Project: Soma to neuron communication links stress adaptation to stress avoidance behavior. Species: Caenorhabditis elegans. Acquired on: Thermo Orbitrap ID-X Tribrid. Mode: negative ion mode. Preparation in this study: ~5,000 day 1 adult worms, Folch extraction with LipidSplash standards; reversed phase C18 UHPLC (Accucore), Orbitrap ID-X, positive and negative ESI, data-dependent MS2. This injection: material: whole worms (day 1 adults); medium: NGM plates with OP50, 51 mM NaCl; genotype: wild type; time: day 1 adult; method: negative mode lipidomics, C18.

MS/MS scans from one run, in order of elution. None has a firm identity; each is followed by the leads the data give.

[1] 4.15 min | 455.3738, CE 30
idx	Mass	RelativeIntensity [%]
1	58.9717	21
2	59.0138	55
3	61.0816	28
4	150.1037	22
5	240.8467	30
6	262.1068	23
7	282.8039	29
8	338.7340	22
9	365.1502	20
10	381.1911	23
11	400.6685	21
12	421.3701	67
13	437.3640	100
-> Ion formula probably C27H51O5-. The spectrum may be mixed.

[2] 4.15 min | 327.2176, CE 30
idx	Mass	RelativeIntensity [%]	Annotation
1	59.0139	100	C2H3O2-
2	130.0273	30
3	192.0658	33
-> Ion formula probably C18H31O5-. Confidence 0.83. The spectrum may be mixed.

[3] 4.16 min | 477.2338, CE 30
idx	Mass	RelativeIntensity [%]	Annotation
1	56.0162	21
2	59.0138	100	C2H3O2-
3	70.0921	20
4	97.0662	32	C6H9O-
5	99.0452	22	C5H7O2-
6	174.9331	19
7	370.8207	20
8	384.7965	19
-> The ion is C22H37O11-. A better scan would help confirm this. Confidence 0.94. The spectrum may be mixed.

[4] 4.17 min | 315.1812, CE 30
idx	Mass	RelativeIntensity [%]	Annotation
1	57.0349	15	C3H5O-
2	59.0139	100	C2H3O2-
3	61.0585	14
4	87.0088	26	C3H3O3-
5	216.8428	13
6	255.2337	37
7	269.0335	14
8	315.1830	29	C16H27O6- precursor
-> Ion formula probably C16H27O6-. Confidence 0.66. The spectrum may be mixed.

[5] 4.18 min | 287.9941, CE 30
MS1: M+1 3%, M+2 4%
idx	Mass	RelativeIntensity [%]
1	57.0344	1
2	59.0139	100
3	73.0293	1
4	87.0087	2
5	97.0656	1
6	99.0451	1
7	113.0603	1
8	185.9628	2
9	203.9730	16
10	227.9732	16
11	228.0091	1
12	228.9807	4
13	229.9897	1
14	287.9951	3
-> Tentative formulas, best first: C8H8N3O5P2-, score 0.65; C6H11NO8PS-, score 0.16. Top candidate: [M-H]- of C8H9N3O5P2. Under C8H8N3O5P2-: assigned ions: 227.9732 C6H4N3O3P2-, 203.9730 C4H4N3O3P2-, 59.0139 C2H3O2-. Precursor loses C2H4O2 to 227.9732.

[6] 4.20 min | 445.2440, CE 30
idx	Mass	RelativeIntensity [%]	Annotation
1	59.0138	100	C2H3O2-
2	113.0610	18	C6H9O2-
3	178.9809	16
4	198.9472	19
5	227.2204	16
6	445.2421	27	C22H37O9- precursor
-> Ion formula probably C22H37O9-. A better scan would help confirm this. Confidence 0.74. The spectrum may be mixed.

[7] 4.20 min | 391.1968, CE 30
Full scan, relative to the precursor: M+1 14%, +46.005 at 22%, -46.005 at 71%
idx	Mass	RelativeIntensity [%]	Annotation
1	59.0138	100	C2H3O2-
2	87.0085	46	C3H3O3-
3	106.1961	22
4	113.0610	31	C6H9O2-
-> Ion formula probably C18H31O9-. Confidence 0.66.

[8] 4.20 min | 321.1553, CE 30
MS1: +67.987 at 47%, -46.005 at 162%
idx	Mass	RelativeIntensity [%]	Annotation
1	59.0139	100	C2H3O2-
2	73.0295	26	C3H5O2-
3	113.0607	48	C6H9O2-
4	200.2392	25
-> Ion formula probably C14H25O8-. Confidence 0.90.

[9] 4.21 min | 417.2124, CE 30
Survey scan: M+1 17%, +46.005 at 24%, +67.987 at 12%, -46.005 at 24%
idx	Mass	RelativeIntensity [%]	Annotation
1	58.1306	8
2	59.0138	100	C2H3O2-
3	86.4331	8
4	97.8379	8
5	102.3549	10
6	225.6649	10
7	279.2345	13
-> The ion is C20H33O9-. A better scan would help confirm this. Confidence 0.95.

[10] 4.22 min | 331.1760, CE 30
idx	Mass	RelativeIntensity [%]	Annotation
1	59.0138	100	C2H3O2-
2	113.0616	8	C6H9O2-
3	114.0477	6
4	261.7263	7
5	271.1205	21
6	331.1786	18	C16H27O7- precursor
-> The ion is C16H27O7-. A better scan would help confirm this. Confidence 0.96. The spectrum may be mixed.

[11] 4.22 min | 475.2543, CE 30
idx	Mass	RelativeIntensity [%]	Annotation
1	59.0139	100	C2H3O2-
2	87.0092	37	C3H3O3-
3	97.0655	44	C6H9O-
4	193.2148	31
-> Ion formula probably C23H39O10-. A better scan would help confirm this. Confidence 0.90. The spectrum may be mixed.

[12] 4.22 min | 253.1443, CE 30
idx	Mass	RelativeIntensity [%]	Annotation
1	127.0781	18
2	133.1640	16
3	209.1551	100	C13H21O2- loss of CO2
4	217.9501	14
-> Ion C14H21O4-, likely [M-H]- of C14H22O4; structure open. Confidence 0.87. The spectrum may be mixed.
Ranked candidates for C14H22O4 [M-H]-: 0.26 C=C1C(=O)OC(CCCCCCCC)C1C(=O)O; 0.03 4-methyl-2-octyl-5-oxo-2H-furan-3-carboxylic acid, CCCCCCCCC1OC(=O)C(C)=C1C(=O)O; 0.71 none of these

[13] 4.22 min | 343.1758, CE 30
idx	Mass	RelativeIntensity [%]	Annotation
1	59.0139	100	C2H3O2-
2	87.0087	39	C3H3O3-
3	91.5307	24
4	97.0665	26	C6H9O-
-> The ion is C17H27O7-. Confidence 0.98. The spectrum may be mixed.

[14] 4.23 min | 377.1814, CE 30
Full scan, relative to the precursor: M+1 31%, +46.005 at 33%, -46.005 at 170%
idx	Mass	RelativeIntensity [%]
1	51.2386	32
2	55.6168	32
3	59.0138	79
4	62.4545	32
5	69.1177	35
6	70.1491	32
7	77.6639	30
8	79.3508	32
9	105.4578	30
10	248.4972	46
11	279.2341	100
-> The ion is C17H29O9-. A better scan would help confirm this. Some main peaks are unassigned, so the spectrum may be mixed.

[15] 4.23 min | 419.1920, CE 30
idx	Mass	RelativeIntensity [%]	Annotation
1	57.0345	35	C3H5O-
2	59.0139	100	C2H3O2-
3	113.0610	30	C6H9O2-
4	133.0090	24
5	159.0664	22	C7H11O4-
6	219.0527	62
7	222.9076	22
8	230.1297	24
-> Ion formula probably C19H31O10-. A better scan would help confirm this. Confidence 0.82. The spectrum may be mixed.
